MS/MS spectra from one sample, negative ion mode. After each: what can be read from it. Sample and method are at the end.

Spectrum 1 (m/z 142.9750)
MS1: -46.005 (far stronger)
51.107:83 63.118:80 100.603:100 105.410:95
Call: Ion formula probably C2H4ClO5-. This ion alone may not settle the call. Some main peaks are unassigned, so the spectrum may be mixed. Retention time: 9.7 min. CE 57.

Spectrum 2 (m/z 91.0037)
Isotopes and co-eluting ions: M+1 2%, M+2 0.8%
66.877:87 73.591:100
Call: Ion formula probably C2H3O4-. A better scan would help confirm this. Some main peaks are unassigned, so the spectrum may be mixed. Retention time: 9.7 min. CE 57.

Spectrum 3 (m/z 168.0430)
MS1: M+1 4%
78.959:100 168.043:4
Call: Ion C4H11NO4P-, likely [M-H]- of C4H12NO4P; structure open. Class: Organic phosphoric acids and derivatives. (p = 1.00). Retention time: 9.6 min. CE 57.
Annotated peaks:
  78.959 = O3P-
  168.043 = precursor
Chance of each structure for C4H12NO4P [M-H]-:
  0.46 Demanyl phosphate, CN(C)CCOP(=O)(O)O
  0.09 2-(ethylamino)ethyl dihydrogen phosphate, CCNCCOP(=O)(O)O
  0.03 (2-amino-2-methylpropyl) dihydrogen phosphate, CC(C)(N)COP(=O)(O)O
  0.42 something else

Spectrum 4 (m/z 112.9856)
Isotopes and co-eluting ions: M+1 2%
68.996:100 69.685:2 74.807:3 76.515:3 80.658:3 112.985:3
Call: [M-H]- of C2HF3O2; best candidate, uncertain: Trifluoroacetic acid, O=C(O)C(F)(F)F. Class: Carboxylic acids and derivatives. A better scan would help confirm this. (p = 0.51). Retention time: 9.6 min. CE 57.
Annotated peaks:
  68.996 = CF3-
  112.985 = precursor
Chance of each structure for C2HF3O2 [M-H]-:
  0.51 Trifluoroacetic acid, O=C(O)C(F)(F)F
  0.09 2,2-difluoro-2-hydroxyacetyl fluoride, O=C(F)C(O)(F)F
  0.03 3,3,4-trifluorodioxetane, FC1OOC1(F)F
  0.37 something else

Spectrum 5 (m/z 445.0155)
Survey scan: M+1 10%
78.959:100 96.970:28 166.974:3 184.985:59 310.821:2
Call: Reads as inorganic or metal-containing ion. (p = 0.80). Retention time: 9.6 min. CE 57.

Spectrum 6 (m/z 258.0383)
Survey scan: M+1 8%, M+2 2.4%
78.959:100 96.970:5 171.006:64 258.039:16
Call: [M-H]- of C6H14NO8P; best candidate, uncertain: glycero-3-phosphoserine, NC(COP(=O)(O)OCC(O)CO)C(=O)O. Class: Glycerophospholipids. (p = 0.64). Retention time: 9.6 min. CE 57.
Annotated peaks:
  78.959 = O3P-
  96.970 = H2O4P-
  171.006 = C3H8O6P-
  258.039 = precursor
Chance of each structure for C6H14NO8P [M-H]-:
  0.64 glycero-3-phosphoserine, NC(COP(=O)(O)OCC(O)CO)C(=O)O
  0.05 NC(COP(=O)(O)OC(CO)CO)C(=O)O
  0.31 something else

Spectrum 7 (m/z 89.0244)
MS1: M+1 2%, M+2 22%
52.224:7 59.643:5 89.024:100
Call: Ion formula probably C3H5O3-. A better scan would help confirm this. Retention time: 9.6 min. CE 57.

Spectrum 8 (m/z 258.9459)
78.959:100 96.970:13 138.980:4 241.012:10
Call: Reads as inorganic or metal-containing ion. (p = 0.80) The spectrum may be mixed. Retention time: 9.7 min. CE 57.

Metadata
Source: Homo sapiens
Mass spectrometer: Thermo Q Exactive HF hybrid Orbitrap
Sample: time: 4 days; material: A549 cells; strain: A549; treatment: mock infection (DMEM only); genotype: Human
Title: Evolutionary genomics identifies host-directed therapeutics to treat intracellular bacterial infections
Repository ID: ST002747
